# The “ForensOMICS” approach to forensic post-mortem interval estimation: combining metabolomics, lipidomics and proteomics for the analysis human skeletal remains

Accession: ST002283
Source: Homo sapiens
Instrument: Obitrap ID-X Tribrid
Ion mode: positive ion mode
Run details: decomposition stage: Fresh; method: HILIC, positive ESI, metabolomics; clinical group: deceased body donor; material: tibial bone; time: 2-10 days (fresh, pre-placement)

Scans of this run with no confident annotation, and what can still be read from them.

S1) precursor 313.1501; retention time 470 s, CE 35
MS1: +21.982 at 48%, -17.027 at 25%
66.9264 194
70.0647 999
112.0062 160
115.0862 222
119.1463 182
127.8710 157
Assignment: C13H21N4O5+; most likely C13H20N4O5 as [M+H]+. No structure assigned. This scan alone may not settle the call. (p = 0.80).
Annotated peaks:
  m/z 115.0862 C5H11N2O+
  m/z 70.0647 C4H8N+

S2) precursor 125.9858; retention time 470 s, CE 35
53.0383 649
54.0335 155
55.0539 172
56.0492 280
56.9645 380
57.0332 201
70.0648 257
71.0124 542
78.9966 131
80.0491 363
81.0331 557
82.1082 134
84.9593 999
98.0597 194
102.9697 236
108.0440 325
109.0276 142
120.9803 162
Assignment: No annotation. The spectrum may be mixed.

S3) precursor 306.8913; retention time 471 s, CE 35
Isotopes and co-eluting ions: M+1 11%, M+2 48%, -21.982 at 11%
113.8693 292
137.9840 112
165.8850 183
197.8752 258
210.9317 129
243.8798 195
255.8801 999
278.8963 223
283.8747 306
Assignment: Reads as inorganic or metal-containing ion. (p = 0.80)

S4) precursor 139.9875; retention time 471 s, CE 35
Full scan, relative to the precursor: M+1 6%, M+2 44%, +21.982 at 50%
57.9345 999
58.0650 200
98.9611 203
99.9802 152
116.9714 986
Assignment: Reads as inorganic or metal-containing ion. (p = 0.80)

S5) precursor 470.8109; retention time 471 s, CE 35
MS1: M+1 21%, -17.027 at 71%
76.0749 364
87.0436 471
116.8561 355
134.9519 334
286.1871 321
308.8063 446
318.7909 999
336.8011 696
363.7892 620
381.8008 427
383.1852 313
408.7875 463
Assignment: Reads as inorganic or metal-containing ion. (p = 0.65)

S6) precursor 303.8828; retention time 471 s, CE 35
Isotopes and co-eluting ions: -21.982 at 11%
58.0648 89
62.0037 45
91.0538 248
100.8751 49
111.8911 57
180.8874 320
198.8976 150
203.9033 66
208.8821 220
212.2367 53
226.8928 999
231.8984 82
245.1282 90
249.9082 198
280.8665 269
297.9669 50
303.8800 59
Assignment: Reads as inorganic or metal-containing ion. (p = 0.80)

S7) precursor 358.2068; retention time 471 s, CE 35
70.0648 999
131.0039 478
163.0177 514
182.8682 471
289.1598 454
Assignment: Tentative composition C15H28N5O5+. This scan alone may not settle the call. (p = 0.68).
Annotated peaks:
  m/z 70.0648 C4H8N+

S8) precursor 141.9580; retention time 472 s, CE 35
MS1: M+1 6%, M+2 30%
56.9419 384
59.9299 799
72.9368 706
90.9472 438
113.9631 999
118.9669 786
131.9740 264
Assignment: Reads as inorganic or metal-containing ion. (p = 0.80)

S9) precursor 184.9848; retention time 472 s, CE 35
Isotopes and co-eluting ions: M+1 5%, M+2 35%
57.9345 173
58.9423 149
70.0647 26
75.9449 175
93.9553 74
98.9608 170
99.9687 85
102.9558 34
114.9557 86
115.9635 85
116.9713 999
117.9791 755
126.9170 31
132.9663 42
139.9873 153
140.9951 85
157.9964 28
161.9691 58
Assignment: Reads as inorganic or metal-containing ion. (p = 0.80)

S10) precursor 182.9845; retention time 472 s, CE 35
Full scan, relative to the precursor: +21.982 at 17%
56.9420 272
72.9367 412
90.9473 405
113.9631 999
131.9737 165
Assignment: Reads as inorganic or metal-containing ion. (p = 0.65)

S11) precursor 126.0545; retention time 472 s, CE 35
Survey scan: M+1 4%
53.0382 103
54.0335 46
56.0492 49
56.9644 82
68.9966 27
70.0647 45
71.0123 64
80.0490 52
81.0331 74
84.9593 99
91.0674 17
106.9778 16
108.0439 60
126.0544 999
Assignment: C6H8NO2+; most likely C6H7NO2 as [M+H]+. No structure assigned. (p = 0.76).
Candidates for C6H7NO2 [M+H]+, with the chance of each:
  2-methyl-4H-1,4-oxazepin-5-one, CC1=CNC(=O)C=CO1, p=0.05
  5-hydroxy-2-methyl-3H-pyridin-4-one, CC1=NC=C(O)C(=O)C1, p=0.04
  5-hydroxy-6-methyl-3H-pyridin-4-one, CC1=C(O)C(=O)CC=N1, p=0.03
  other, p=0.88
Annotated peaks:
  m/z 126.0544 C6H8NO2+ (precursor)
  m/z 108.0439 C6H6NO+
  m/z 81.0331 C5H5O+
  m/z 80.0490 C5H6N+
  m/z 71.0123 C3H3O2+
  m/z 70.0647 C4H8N+
  m/z 68.9966 C3HO2+
  m/z 56.0492 C3H6N+
  m/z 54.0335 C3H4N+
  m/z 53.0382 C4H5+

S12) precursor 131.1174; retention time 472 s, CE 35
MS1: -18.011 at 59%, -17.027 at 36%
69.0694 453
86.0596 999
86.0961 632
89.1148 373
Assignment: C6H15N2O+; most likely C6H14N2O as [M+H]+. No structure assigned. (p = 0.82).
Annotated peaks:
  m/z 86.0961 C5H12N+
  m/z 86.0596 C4H8NO+
  m/z 69.0694 C5H9+

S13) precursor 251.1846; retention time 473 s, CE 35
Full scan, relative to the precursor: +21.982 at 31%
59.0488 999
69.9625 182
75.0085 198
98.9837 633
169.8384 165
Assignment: Tentative composition C12H27O5+.

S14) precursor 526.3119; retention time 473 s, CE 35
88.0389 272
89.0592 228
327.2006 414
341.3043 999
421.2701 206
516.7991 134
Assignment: No annotation.

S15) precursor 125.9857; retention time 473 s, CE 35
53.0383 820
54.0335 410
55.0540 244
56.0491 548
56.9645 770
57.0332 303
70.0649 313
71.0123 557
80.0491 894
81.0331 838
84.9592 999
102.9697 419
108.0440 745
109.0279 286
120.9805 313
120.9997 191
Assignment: No confident match or formula. The spectrum may be mixed.
